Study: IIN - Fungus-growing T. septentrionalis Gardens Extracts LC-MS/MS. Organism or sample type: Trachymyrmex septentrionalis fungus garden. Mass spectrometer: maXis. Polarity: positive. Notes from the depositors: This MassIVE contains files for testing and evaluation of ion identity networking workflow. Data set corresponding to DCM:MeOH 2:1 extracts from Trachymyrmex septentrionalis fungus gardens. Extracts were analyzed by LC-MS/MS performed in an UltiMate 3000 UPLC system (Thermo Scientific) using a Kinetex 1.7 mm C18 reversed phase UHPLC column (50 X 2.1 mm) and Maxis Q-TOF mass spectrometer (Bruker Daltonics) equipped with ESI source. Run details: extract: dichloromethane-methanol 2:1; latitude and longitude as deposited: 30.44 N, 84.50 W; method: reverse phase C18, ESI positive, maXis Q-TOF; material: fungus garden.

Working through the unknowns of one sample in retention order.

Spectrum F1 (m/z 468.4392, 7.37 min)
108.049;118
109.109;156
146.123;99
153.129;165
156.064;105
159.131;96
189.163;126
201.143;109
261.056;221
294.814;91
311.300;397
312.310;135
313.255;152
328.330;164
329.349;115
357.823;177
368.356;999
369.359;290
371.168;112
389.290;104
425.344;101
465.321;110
Assigned ions: 189.163 C14H21+, 153.129 C10H17O+. Ion formula probably C29H58NO3+. Much of the strong signal is not assigned to this ion.

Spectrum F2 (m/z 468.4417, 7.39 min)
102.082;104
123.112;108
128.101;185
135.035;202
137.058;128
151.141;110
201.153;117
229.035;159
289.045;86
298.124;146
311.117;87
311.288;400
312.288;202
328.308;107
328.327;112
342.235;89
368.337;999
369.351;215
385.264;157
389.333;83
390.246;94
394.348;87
Fragment formulas: 369.351 C27H45+, 312.288 C19H38NO2+. Ion formula probably C29H58NO3+. Much of the strong signal is not assigned to this ion.

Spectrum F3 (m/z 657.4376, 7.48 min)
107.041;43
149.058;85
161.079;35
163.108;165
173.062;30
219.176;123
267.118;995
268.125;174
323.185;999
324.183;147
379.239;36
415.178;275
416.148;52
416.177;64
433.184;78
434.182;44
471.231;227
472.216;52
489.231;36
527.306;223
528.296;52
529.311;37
Tentatively CC(C)(C)c1cc(CCC(=O)OCC(CO)(CO)COC(=O)CCc2cc(C(C)(C)C)c(O)c(C(C)(C)C)c2)cc(C(C)(C)C)c1O (C39H60O8, [M+H]+). A better scan would help confirm this. (p = 0.51).
Chance of each structure for C39H60O8 [M+H]+: CC(C)(C)c1cc(CCC(=O)OCC(CO)(CO)COC(=O)CCc2cc(C(C)(C)C)c(O)c(C(C)(C)C)c2)cc(C(C)(C)C)c1O (0.51); other (0.49)

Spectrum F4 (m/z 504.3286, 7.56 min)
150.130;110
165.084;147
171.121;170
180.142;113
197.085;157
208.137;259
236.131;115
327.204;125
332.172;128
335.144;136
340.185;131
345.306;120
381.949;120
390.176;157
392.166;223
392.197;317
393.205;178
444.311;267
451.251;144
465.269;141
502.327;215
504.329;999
Losses from the precursor: C2H4O2 to 444.311. Composition C27H47NNaO6+; not identified further. A better scan would help confirm this.

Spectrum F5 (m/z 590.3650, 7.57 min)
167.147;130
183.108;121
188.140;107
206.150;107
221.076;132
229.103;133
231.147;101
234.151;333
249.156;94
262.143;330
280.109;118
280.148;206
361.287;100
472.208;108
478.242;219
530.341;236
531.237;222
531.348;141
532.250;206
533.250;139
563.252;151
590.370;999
Losses from the precursor: C2H4O2 to 530.341.

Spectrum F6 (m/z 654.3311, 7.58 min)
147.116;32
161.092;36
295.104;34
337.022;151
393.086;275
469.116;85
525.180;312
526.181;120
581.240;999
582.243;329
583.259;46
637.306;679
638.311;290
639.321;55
Losses from the precursor: NH3 to 637.306. Ion formula probably C33H54NO8P2+. This spectrum alone may not be enough to confirm it. (p = 0.61).
Chance of each structure for C33H50O8P2 [M+NH4]+: CC(C)(C)c1ccc(OP2(=O)OCC3(CO2)COP(=O)(Oc2ccc(C(C)(C)C)cc2C(C)(C)C)OC3)c(C(C)(C)C)c1 (0.30); other (0.70)

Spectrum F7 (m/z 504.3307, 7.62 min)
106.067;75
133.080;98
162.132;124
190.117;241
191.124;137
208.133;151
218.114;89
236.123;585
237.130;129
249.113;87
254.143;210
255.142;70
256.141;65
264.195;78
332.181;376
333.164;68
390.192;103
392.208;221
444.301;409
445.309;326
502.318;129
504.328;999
Composition C27H47NNaO6+; not identified further. A better scan would help confirm this.

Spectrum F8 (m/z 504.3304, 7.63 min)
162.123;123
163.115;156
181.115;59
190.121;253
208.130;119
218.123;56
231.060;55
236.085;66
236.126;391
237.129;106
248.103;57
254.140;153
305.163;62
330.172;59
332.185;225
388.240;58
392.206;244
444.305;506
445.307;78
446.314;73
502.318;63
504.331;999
Peaks explained: 444.305 C25H43NNaO4+, 392.206 C19H31NNaO6+, 332.185 C17H27NNaO4+, 254.140 C13H20NO4+, 208.130 C10H19NNaO2+, 190.121 C10H17NNaO+. Ion formula probably C27H47NNaO6+. (p = 0.61)

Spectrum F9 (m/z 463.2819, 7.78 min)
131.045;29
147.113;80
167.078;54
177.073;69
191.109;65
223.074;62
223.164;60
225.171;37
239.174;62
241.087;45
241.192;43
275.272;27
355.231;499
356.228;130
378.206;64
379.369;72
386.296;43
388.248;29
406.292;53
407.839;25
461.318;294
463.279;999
Ion formula probably C28H40NaO4+. A better scan would help confirm this.

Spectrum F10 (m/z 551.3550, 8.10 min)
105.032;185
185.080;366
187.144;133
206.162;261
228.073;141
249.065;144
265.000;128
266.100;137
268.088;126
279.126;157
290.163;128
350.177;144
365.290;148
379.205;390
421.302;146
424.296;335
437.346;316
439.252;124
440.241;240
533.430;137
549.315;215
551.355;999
Ion formula probably C29H52NaO8+. A better scan would help confirm this.

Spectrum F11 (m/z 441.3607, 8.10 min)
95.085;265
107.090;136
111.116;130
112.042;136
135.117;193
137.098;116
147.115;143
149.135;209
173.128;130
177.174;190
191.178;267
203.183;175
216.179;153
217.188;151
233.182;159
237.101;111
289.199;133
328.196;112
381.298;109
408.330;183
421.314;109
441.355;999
By mass alone: 135.117 C10H15+, 111.116 C8H15+.

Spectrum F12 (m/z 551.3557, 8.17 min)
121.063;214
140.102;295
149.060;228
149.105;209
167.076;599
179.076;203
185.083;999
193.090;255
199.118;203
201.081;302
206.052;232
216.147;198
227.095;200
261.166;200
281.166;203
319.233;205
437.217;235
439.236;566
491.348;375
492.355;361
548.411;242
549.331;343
Ion formula probably C29H52NaO8+. A better scan would help confirm this.

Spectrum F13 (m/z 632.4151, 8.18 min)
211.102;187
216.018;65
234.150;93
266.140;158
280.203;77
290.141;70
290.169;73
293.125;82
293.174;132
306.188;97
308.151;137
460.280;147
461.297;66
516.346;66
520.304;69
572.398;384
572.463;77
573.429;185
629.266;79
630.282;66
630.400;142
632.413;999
Ion formula probably C36H58NO8+. (p = 0.53)

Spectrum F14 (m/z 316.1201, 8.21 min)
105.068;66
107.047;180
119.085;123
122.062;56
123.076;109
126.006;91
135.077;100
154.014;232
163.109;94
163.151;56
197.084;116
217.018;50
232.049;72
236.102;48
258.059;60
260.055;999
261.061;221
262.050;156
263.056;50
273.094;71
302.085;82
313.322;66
By mass alone: 154.014 C6H4NO4+, 119.085 C9H11+.

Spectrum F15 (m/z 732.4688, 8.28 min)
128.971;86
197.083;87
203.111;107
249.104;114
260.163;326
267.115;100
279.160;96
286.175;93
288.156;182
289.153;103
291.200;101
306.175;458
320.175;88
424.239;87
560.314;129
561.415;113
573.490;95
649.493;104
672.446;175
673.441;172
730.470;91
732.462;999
Losses from the precursor: C2H4O2 to 672.446.

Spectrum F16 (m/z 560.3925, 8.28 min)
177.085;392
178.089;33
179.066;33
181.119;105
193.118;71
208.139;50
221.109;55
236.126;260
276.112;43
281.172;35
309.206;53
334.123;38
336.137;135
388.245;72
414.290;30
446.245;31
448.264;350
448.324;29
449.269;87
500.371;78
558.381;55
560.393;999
Losses from the precursor: C2H4O2 to 500.371. Likely formula C31H55NO6 ([M+Na]+, ion C31H55NNaO6+). A better scan would help confirm this. (p = 0.78)

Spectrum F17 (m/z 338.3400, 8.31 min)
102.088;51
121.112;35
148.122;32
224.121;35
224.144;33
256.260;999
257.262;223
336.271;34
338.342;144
Composition C22H44NO+; not identified further. A better scan would help confirm this. Much of the strong signal is not assigned to this ion.

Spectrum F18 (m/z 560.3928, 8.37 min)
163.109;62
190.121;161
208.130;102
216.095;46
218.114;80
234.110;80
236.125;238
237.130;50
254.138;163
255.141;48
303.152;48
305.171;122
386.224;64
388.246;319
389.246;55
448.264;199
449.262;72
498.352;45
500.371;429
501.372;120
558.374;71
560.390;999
Losses from the precursor: C2H4O2 to 500.371. Likely formula C31H55NO6 ([M+Na]+, ion C31H55NNaO6+). (p = 0.84)

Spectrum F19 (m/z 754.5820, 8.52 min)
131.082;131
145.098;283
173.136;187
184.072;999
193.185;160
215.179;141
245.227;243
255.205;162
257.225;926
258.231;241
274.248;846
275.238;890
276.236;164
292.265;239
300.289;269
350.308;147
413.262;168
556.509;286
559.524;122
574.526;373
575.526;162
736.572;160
Losses from the precursor: H2O to 736.572.

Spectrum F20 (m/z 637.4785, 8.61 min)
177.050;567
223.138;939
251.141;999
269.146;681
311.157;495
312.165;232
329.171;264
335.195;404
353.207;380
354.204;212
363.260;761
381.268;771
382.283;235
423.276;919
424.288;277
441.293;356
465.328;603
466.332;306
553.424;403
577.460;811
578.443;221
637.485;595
Losses from the precursor: C2H4O2 to 577.460. Ion formula probably C39H66NaO5+. This ion alone may not settle the call. Much of the strong signal is not assigned to this ion.

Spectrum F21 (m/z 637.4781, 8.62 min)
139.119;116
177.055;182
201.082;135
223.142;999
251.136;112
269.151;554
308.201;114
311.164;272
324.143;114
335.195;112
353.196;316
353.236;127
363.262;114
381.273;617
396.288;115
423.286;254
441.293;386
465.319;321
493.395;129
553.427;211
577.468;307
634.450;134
Ion formula probably C39H66NaO5+. This ion alone may not settle the call. Much of the strong signal is not assigned to this ion.

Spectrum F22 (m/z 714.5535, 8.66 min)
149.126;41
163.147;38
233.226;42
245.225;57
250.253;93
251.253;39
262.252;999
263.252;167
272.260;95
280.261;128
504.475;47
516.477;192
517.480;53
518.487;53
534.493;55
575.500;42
Tentatively the lipid HexCer 34:2;O3 (C40H75NO9, [M+H]+). (p = 0.52)
